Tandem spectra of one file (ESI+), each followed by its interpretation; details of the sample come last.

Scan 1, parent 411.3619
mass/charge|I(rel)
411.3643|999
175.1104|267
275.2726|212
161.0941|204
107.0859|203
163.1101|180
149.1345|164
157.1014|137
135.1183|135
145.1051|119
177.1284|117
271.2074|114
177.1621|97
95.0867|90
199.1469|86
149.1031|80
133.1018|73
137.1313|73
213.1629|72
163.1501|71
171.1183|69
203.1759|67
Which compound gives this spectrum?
Composition C29H47O+; not identified further. Observed at 567 s.

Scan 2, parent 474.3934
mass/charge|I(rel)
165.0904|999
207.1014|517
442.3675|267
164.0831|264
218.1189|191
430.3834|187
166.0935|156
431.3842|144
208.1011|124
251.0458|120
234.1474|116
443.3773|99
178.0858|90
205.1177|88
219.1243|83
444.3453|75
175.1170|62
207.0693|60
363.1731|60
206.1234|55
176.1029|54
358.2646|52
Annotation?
Ion formula probably C30H52NO3+. Class: Prenol lipids. Estimated probability 0.82. Observed at 571 s.
Peak assignments: 442.3675 = C29H48NO2+; 207.1014 = C12H15O3+; 178.0858 = C10H12NO2+; 165.0904 = C10H13O2+; 164.0831 = C10H12O2+•

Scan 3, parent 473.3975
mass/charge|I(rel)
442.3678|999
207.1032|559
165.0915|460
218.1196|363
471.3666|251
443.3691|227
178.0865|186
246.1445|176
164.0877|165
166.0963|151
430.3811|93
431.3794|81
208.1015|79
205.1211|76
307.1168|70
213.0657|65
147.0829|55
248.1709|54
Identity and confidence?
Ion formula probably C31H53O3+. Much of the strong signal is not assigned to this ion. Observed at 572 s.

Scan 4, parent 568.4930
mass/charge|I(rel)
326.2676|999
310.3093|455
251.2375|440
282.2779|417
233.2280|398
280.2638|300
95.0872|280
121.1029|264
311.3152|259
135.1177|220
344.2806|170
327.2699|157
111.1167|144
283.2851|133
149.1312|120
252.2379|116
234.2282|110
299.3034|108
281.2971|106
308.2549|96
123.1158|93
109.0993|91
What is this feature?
Fragments with one fitting formula: 111.1167 C8H15+. Observed at 552 s.

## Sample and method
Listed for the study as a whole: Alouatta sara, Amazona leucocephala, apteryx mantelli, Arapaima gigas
MS platform: maXis
Sample metadata: extract: methanol (100%); order: apterygiformes; method: positive ESI, C18, maXis qTOF; material: feces
Dataset: BileAcid - AnimalExtracts 88 positive
Accession: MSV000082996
